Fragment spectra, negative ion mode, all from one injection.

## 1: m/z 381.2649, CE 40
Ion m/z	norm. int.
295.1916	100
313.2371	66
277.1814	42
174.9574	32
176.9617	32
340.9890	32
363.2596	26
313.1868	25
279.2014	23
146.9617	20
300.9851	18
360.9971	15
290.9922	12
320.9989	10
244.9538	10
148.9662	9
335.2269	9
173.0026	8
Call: Ion formula probably C22H37O5-. This scan alone may not settle the call. The spectrum may be mixed. tR 462 s.

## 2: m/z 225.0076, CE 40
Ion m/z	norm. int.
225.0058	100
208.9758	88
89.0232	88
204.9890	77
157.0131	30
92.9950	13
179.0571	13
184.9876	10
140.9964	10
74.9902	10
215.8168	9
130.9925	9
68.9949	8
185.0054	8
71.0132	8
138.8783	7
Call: No confident match or formula. The spectrum may be mixed. tR 462 s.

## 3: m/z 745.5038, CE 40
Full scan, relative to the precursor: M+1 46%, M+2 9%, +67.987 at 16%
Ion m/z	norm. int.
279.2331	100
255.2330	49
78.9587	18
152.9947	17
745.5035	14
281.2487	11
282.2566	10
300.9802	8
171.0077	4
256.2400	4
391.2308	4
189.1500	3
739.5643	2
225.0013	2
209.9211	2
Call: Ion formula probably C40H74O10P-. This spectrum alone may not be enough to confirm it. tR 462 s.

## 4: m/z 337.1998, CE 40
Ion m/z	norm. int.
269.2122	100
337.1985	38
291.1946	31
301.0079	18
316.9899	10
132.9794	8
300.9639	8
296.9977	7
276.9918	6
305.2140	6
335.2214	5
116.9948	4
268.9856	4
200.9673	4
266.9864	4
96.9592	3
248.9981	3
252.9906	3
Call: Ion formula C17H30NaO5-; adduct and structure open. Another ion of the same compound would help confirm this. The spectrum may be mixed. tR 462 s.

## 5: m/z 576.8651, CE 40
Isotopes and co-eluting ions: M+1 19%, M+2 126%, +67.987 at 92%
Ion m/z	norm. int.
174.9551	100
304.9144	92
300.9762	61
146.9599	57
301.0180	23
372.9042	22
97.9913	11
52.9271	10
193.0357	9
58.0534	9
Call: Likely inorganic or metal-containing ion. Confidence 0.80. tR 462 s.

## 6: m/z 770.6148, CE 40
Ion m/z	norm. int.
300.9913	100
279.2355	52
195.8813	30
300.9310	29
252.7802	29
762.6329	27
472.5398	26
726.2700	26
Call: Ion formula probably C44H84NO9-. This scan alone may not settle the call. Much of the strong signal is not assigned to this ion. The spectrum may be mixed. tR 462 s.

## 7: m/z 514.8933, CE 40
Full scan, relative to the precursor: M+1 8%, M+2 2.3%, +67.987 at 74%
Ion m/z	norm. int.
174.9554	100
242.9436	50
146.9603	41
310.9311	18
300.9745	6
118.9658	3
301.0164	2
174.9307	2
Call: Likely inorganic or metal-containing ion. Confidence 0.80. tR 463 s.

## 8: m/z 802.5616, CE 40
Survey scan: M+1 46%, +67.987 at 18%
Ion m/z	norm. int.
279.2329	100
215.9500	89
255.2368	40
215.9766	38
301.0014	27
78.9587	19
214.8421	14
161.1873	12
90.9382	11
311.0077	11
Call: Ion formula C43H81NO10P-; adduct and structure open. tR 463 s.

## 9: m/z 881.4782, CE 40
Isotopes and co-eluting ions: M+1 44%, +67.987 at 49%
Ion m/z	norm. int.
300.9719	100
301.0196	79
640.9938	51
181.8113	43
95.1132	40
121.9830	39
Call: Ion formula probably C44H73F3O12P-. Another ion of the same compound would help confirm this. tR 463 s.

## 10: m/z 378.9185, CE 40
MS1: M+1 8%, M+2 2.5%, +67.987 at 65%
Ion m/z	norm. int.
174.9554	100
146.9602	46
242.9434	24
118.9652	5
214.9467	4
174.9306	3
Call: Likely inorganic or metal-containing ion. Confidence 0.80. tR 463 s.

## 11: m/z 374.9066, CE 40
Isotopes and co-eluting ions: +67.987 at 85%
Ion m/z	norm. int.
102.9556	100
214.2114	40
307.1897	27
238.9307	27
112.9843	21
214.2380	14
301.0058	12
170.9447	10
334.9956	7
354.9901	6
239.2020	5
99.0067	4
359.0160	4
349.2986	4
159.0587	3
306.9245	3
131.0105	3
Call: Reads as salt cluster ion (C5H5O10ClNa5-). This scan alone may not settle the call. Confidence 0.95. tR 463 s.

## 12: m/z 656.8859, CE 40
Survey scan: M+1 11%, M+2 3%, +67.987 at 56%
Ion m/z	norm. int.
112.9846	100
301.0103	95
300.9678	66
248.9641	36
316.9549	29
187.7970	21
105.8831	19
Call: Likely inorganic or metal-containing ion. Confidence 0.80. tR 464 s.

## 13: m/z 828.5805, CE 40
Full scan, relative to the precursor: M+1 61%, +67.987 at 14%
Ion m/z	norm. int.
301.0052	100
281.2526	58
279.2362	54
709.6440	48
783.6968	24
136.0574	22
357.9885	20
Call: Ion formula probably C45H83NO10P-. Much of the strong signal is not assigned to this ion. tR 464 s.

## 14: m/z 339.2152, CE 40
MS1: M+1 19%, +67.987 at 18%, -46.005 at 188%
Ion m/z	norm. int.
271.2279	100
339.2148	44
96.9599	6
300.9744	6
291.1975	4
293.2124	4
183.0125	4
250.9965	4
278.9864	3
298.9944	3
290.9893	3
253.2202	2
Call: Ion formula C17H32NaO5-; adduct and structure open. Another ion of the same compound would help confirm this. tR 464 s.

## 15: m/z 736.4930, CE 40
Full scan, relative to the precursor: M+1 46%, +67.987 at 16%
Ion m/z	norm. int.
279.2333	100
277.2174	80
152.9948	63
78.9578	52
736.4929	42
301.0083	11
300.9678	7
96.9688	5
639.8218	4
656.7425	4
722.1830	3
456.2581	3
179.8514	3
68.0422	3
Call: Ion formula probably C41H71NO8P-. This scan alone may not settle the call. tR 465 s.

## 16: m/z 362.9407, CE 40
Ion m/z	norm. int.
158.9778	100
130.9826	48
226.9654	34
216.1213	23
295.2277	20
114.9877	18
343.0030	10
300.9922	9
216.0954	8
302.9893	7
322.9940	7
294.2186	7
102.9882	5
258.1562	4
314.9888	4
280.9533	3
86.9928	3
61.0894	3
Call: Likely inorganic or metal-containing ion. Confidence 0.80. The spectrum may be mixed. tR 465 s.

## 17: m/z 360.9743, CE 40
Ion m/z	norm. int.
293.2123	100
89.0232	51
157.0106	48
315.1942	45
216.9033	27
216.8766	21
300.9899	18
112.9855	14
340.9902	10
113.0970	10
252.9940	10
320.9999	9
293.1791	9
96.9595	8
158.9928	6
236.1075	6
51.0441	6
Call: Unassigned. The spectrum may be mixed. tR 465 s.

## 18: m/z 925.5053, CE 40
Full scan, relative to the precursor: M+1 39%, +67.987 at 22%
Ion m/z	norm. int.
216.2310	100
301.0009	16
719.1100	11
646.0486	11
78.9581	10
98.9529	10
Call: Ion formula probably C46H79NaO15P-. Another ion of the same compound would help confirm this. Much of the strong signal is not assigned to this ion. tR 465 s.

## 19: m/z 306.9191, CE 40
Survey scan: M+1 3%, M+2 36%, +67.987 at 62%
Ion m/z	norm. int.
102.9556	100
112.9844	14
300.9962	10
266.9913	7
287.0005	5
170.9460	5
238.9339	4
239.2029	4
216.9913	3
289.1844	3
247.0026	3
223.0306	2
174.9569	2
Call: Likely inorganic or metal-containing ion. Confidence 0.80. tR 466 s.

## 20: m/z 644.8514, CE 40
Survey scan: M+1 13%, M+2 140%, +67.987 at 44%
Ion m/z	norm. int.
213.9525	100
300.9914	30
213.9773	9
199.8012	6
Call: Likely inorganic or metal-containing ion. Confidence 0.65. tR 466 s.

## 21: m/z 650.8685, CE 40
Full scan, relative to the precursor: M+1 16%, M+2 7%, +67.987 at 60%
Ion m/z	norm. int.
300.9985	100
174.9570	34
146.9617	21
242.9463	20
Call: Likely inorganic or metal-containing ion. This scan alone may not settle the call. Confidence 0.78. tR 467 s.

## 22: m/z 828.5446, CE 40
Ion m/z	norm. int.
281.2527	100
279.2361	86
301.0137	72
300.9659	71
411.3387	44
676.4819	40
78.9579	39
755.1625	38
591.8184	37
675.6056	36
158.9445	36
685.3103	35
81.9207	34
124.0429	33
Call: Ion formula C42H77F3NO11-; adduct and structure open. Another ion of the same compound would help confirm this. The spectrum may be mixed. tR 467 s.

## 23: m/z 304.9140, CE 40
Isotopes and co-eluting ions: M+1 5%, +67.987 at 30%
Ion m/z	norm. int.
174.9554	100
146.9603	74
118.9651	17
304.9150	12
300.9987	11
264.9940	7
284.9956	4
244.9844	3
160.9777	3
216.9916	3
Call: Likely inorganic or metal-containing ion. Confidence 0.80. tR 467 s.

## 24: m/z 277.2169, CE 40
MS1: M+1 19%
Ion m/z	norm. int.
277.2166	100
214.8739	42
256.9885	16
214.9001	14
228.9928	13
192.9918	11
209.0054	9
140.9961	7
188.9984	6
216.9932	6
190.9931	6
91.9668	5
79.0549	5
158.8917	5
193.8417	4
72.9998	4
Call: Ion formula C18H29O2-; adduct and structure open. This scan alone may not settle the call. tR 468 s.

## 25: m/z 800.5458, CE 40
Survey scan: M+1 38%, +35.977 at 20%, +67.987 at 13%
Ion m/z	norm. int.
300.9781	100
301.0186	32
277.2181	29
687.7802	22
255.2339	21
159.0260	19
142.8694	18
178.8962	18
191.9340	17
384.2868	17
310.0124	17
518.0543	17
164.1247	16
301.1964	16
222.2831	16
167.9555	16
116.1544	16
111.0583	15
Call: Ion formula probably C43H79NO10P-. tR 468 s.

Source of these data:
Organism: Triticum aestivum
Instrument: Thermo Q Exactive HF-X Orbitrap
Strain: Zhengmai 7698
Extract: 80% methanol
Method: negative polarity, C18
Material: grain
This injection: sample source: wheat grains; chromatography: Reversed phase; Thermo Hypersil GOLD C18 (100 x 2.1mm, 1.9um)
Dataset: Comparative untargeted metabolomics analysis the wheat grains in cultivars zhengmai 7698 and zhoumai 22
